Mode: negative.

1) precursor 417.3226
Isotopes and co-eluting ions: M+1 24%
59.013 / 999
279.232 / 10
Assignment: Tentative composition C23H45O6-. Confidence 0.75. Elutes at 71 s. Energy setting: 35.
Peaks: 59.013 = C2H3O2-

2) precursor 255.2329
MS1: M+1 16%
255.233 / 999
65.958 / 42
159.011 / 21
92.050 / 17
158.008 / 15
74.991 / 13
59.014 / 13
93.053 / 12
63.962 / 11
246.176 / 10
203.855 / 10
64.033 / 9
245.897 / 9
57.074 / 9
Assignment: Composition C16H31O2-; not identified further. Elutes at 65 s. Energy setting: 35.

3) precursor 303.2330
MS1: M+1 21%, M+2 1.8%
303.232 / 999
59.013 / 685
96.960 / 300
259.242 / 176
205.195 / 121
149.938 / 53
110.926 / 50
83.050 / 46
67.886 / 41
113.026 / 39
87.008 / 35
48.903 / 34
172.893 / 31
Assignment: Likely formula C20H32O2 ([M-H]-, ion C20H31O2-). Confidence 0.95. Elutes at 66 s. Energy setting: 35.
Peaks: 59.013 = C2H3O2- | 83.050 = C5H7O- | 205.195 = C15H25- (loss of C5H6O2) | 259.242 = C19H31- (loss of CO2) | 303.232 = precursor

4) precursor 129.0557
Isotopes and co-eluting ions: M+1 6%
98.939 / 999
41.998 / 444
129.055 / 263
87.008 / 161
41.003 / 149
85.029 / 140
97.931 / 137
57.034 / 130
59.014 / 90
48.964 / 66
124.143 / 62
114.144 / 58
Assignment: Composition C6H9O3-; not identified further. Much of the strong signal is not assigned to this ion. Elutes at 69 s. Energy setting: 35.

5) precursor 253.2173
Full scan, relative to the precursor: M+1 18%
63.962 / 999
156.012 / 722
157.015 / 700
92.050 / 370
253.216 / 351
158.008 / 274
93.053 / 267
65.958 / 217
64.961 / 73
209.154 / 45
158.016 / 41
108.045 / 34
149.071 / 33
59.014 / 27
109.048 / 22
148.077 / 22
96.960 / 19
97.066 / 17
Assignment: Composition C16H29O2-; not identified further. Possibly formed in the source. Much of the strong signal is not assigned to this ion. Elutes at 66 s. Energy setting: 35.

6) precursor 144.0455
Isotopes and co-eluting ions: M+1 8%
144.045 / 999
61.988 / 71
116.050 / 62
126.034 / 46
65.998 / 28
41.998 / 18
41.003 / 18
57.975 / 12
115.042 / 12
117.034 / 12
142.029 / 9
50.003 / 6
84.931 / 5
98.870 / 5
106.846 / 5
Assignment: Composition C9H6NO-; not identified further. Confidence 1.00. Elutes at 71 s. Energy setting: 35.
Peaks: 41.003 = C2HO- | 41.998 = CNO- | 50.003 = C3N- (loss of C6H6O) | 65.998 = C3NO- (loss of C6H6) | 115.042 = C8H5N-• | 116.050 = C8H6N- (loss of CO) | 117.034 = C8H5O- (loss of HCN) | 144.045 = precursor

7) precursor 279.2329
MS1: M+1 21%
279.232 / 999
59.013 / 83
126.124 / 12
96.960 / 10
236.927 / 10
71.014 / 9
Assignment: Tentatively the lipid FA 18:2 (C18H32O2, [M-H]-). Confidence 0.67. Elutes at 68 s. Energy setting: 35.
Peaks: 59.013 = C2H3O2- | 71.014 = C3H3O2- | 279.232 = precursor

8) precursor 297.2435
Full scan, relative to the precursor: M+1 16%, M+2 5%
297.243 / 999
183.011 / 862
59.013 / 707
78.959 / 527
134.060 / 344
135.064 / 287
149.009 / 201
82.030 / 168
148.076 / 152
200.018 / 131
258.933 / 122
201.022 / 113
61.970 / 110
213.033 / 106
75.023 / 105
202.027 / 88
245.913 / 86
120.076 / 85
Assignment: Composition C18H33O3-; not identified further. Much of the strong signal is not assigned to this ion. Elutes at 68 s. Energy setting: 35.

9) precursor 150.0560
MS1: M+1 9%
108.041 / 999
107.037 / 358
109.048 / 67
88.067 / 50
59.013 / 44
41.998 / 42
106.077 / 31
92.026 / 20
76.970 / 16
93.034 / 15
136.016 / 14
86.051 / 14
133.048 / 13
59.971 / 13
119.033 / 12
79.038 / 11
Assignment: Likely formula C8H9NO2 ([M-H]-, ion C8H8NO2-). Much of the strong signal is not assigned to this ion. Elutes at 67 s. Energy setting: 35.

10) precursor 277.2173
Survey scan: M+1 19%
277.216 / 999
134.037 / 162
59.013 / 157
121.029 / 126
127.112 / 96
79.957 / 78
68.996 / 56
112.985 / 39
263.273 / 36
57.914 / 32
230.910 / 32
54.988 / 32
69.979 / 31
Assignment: Composition C18H29O2-; not identified further. This scan alone may not settle the call. Elutes at 66 s. Energy setting: 35.

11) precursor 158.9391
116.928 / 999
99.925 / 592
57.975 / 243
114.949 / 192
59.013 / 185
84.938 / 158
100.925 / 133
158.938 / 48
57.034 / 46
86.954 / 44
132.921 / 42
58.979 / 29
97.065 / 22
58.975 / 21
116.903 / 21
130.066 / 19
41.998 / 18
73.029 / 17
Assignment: Likely inorganic or metal-containing ion. Confidence 0.80. Elutes at 68 s. Energy setting: 35.

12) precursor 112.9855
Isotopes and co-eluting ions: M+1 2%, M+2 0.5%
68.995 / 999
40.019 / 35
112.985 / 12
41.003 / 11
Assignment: [M-H]- of C2HF3O2; a weak lead is Trifluoroacetic acid, O=C(O)C(F)(F)F or something close to it. Likely class: Carboxylic acids and derivatives. Confidence 0.52. Elutes at 69 s. Energy setting: 35.
Structure candidates for C2HF3O2 [M-H]-, most likely first: Trifluoroacetic acid, O=C(O)C(F)(F)F, p=0.49 | something else, p=0.51
Peaks: 68.995 = CF3- (loss of CO2) | 112.985 = precursor

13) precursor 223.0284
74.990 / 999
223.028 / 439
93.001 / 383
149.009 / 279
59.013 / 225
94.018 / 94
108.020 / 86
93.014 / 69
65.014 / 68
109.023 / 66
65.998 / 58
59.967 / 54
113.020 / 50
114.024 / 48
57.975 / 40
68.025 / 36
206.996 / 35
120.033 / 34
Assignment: Low-mass fragments fit 108.020 C4H2N3O-, 59.013 C2H3O2-. Formula candidates: C7H11O6S- (score 0.20, explains 41%). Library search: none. Elutes at 70 s. Energy setting: 35.

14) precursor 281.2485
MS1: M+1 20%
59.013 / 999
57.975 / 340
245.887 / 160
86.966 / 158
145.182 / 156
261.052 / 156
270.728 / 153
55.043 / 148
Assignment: Tentative composition C18H33O2-. Much of the strong signal is not assigned to this ion. Elutes at 66 s. Energy setting: 35.

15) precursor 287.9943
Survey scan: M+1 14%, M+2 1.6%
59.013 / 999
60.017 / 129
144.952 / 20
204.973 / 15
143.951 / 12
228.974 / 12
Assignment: Low-mass fragments fit 59.013 C2H3O2-. Formula candidates: C8H8N3O5P2- (score 0.25, explains 60%). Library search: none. Elutes at 72 s. Energy setting: 35.

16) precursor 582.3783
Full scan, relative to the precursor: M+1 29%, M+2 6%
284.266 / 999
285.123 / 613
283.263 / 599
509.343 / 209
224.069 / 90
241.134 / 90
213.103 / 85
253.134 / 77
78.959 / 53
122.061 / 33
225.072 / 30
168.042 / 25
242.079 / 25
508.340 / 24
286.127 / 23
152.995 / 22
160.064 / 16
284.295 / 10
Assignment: Composition C28H57NO9P-; not identified further. Elutes at 70 s. Energy setting: 35.

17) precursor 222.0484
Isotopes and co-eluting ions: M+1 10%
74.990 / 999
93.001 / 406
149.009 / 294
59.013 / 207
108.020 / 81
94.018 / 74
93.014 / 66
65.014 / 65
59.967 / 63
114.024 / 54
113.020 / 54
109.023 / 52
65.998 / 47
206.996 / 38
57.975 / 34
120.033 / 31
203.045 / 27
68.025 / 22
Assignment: Composition C10H6F2N3O-; not identified further. This scan alone may not settle the call. Much of the strong signal is not assigned to this ion. Elutes at 69 s. Energy setting: 35.

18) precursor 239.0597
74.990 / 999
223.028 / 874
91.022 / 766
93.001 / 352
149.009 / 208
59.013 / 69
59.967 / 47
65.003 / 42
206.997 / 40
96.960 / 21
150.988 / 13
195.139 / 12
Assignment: Mass differences fit C6H10O4 to 93.001. Low-mass fragments fit 59.013 C2H3O2-. No confident formula. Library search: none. Elutes at 65 s. Energy setting: 35.

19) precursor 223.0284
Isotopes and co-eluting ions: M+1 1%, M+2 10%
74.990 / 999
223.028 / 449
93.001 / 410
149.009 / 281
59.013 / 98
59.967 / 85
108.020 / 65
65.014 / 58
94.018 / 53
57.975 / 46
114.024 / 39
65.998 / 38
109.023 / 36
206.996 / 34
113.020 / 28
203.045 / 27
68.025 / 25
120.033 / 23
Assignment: Formula candidates: C7H11O6S- (score 0.71, explains 54%). Top candidate: [M-H]- of C7H12O6S. Under C7H11O6S-: peaks explained: 149.009 C4H5O6-, 93.001 C2H5O2S-, 74.990 C2H3OS-, 59.013 C2H3O2-. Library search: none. Elutes at 65 s. Energy setting: 35.

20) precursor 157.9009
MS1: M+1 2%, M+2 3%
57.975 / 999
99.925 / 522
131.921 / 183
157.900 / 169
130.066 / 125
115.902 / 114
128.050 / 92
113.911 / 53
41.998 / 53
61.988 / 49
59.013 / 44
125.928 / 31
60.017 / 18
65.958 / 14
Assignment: Likely inorganic or metal-containing ion. Confidence 0.80. Elutes at 70 s. Energy setting: 35.

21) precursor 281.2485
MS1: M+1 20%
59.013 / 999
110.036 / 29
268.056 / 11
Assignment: Likely formula C18H34O2 ([M-H]-, ion C18H33O2-). Confidence 0.80. Elutes at 71 s. Energy setting: 35.
Structure candidates for C18H34O2 [M-H]-, most likely first: 11E-Hexadecenyl acetate, CCCCC=CCCCCCCCCCCOC(C)=O, p=0.15 | 7-Hexadecenyl acetate, CCCCCCCCC=CCCCCCCOC(C)=O, p=0.04 | something else, p=0.81
Peaks: 59.013 = C2H3O2-

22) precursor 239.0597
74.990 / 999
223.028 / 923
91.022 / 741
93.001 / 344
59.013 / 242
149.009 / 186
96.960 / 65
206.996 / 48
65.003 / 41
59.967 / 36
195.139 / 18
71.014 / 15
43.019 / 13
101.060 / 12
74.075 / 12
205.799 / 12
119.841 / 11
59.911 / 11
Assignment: Mass differences fit C6H10O4 to 93.001. Formula candidates: C8H15O6S- (score 0.88, explains 84%). Top candidate: [M-H]- of C8H16O6S. Under C8H15O6S-: fragments: 223.028 C7H11O6S-, 149.009 C4H5O6-, 96.960 HO4S-, 93.001 C2H5O2S-, 91.022 C3H7OS-, 74.990 C2H3OS-, 65.003 C4HO-, 59.013 C2H3O2-. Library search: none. Elutes at 70 s. Energy setting: 35.

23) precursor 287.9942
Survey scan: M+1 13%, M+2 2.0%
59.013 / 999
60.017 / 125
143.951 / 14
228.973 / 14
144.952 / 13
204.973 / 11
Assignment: Low-mass fragments fit 59.013 C2H3O2-. Formula candidates: C8H8N3O5P2- (score 0.19, explains 62%). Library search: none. Elutes at 66 s. Energy setting: 35.

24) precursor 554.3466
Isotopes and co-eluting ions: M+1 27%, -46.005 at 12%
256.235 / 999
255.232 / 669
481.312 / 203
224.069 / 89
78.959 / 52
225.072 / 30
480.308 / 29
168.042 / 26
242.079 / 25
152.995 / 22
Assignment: Composition C26H53NO9P-; not identified further. Much of the strong signal is not assigned to this ion. Elutes at 72 s. Energy setting: 35.

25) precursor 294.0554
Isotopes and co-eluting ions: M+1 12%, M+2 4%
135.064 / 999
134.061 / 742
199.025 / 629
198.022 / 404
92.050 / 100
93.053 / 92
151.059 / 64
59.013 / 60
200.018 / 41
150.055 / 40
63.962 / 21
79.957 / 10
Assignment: Composition C12H12N3O4S-; not identified further. Elutes at 67 s. Energy setting: 35.

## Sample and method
Organism: Homo sapiens
Acquired on: Thermo Orbitrap Fusion Lumos Tribrid
Material: bone marrow serum
Method: HILIC negative
Treatment: CD19 CAR T cell therapy
Time: day 28 after CAR T infusion
Clinical group: leukemia, short-term responder to CD19 CAR T therapy
Run details: outcome: Short term responders
Data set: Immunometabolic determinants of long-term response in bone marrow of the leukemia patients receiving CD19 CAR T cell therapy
